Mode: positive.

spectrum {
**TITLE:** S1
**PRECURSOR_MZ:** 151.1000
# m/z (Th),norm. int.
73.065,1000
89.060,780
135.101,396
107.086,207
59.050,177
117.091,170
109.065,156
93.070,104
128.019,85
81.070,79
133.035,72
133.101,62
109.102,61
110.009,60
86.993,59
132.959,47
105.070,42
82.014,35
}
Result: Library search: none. Formula: undetermined. Fragments with one fitting formula: 109.102 C8H13+, 107.086 C8H11+, 93.070 C7H9+, 81.070 C6H9+. RT = 102 s

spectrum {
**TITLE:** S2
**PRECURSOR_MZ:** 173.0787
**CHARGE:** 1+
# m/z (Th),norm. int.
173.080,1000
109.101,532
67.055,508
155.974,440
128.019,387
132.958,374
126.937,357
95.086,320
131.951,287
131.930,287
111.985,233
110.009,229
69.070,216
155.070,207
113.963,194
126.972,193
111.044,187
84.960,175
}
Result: Ion formula probably C6H14NaO4+. This scan alone may not settle the call. Much of the strong signal is not assigned to this ion. RT = 101 s

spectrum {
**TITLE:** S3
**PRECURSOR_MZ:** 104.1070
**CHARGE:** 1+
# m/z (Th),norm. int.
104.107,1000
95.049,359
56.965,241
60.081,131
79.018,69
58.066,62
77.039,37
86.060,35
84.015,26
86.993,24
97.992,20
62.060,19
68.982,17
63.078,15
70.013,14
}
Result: Ion formula probably C5H14NO+. RT = 102 s

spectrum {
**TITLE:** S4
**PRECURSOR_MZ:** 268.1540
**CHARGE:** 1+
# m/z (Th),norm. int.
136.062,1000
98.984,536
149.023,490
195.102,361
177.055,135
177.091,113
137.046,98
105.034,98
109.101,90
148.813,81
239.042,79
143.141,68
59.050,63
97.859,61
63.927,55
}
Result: Ion formula probably C14H22NO4+. This scan alone may not settle the call. RT = 101 s

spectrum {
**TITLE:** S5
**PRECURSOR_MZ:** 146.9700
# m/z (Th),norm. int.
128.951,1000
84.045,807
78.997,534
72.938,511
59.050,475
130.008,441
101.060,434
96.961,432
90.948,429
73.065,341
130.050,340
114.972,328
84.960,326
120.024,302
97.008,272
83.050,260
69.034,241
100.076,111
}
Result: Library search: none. Formula: undetermined. RT = 102 s

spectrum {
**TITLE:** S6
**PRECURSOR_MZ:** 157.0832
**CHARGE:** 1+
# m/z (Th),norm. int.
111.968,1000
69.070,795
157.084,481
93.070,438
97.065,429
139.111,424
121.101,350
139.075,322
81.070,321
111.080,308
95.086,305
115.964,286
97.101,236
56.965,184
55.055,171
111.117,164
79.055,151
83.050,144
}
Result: Ion formula probably C6H14NaO3+. This scan alone may not settle the call. Much of the strong signal is not assigned to this ion. RT = 101 s

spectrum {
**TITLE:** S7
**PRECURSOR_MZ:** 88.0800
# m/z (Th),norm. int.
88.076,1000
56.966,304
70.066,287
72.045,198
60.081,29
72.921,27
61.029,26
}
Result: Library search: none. Formula: undetermined. RT = 101 s

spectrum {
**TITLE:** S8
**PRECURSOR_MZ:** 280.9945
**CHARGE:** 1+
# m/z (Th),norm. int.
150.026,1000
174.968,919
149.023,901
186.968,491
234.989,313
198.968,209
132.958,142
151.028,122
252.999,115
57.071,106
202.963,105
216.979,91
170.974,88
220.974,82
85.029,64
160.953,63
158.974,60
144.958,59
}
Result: Likely inorganic or metal-containing ion. RT = 100 s

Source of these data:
Listed for the study as a whole: Bacteria, Fungi
Acquired on: Q Exactive Plus
Study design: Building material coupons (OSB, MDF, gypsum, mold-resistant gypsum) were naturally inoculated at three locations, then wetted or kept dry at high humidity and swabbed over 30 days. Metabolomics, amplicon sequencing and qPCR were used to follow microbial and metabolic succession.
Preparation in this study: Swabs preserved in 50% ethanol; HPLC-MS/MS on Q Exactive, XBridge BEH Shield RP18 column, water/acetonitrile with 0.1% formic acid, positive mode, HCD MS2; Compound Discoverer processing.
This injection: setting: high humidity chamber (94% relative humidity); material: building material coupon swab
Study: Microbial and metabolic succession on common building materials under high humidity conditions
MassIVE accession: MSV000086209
